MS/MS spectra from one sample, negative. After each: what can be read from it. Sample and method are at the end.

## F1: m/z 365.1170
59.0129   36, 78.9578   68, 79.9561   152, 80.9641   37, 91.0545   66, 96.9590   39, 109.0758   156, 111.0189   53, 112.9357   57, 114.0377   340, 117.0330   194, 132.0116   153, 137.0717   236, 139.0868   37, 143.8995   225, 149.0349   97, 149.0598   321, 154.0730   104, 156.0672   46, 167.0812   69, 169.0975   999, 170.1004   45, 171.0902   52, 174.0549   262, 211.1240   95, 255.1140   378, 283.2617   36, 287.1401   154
Fragments with one fitting formula: 167.0812 C8H11N2O2-, 137.0717 C7H9N2O-, 111.0189 C4H3N2O2-, 109.0758 C6H9N2-, 91.0545 C7H7-.

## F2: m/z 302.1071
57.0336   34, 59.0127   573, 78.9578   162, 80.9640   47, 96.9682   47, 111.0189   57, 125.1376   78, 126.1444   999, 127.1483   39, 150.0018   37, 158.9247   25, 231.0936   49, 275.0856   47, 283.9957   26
Fragments with one fitting formula: 59.0127 C2H3O2-.

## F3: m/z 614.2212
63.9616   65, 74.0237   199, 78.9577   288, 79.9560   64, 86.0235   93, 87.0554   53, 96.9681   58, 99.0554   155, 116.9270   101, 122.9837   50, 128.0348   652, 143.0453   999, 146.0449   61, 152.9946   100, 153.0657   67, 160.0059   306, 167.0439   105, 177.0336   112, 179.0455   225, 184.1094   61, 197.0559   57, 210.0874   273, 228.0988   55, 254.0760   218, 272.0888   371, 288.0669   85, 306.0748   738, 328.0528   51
Fragments with one fitting formula: 153.0657 C7H9N2O2-, 146.0449 C5H8NO4-, 143.0453 C5H7N2O3-, 128.0348 C5H6NO3-, 99.0554 C4H7N2O-, 87.0554 C3H7N2O-, 86.0235 C3H4NO2-, 74.0237 C2H4NO2-. Commonly read as 74.0237 (glycinate), though other structures fit.

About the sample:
Species named by the depositors: Rattus norvegicus
Mass spectrometer: Thermo Q Exactive HF-X Orbitrap
Preparation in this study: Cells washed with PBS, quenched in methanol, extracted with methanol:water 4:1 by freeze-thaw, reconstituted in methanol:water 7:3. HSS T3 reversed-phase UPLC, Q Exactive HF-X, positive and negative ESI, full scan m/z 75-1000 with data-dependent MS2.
Method: negative ion mode, reversed phase HSS T3
This injection: material: Rat H9C2 cell line; chromatography: Reversed phase; ACQUITY UPLC HSS T3 (100 x 2.1mm,1.8um)
Study: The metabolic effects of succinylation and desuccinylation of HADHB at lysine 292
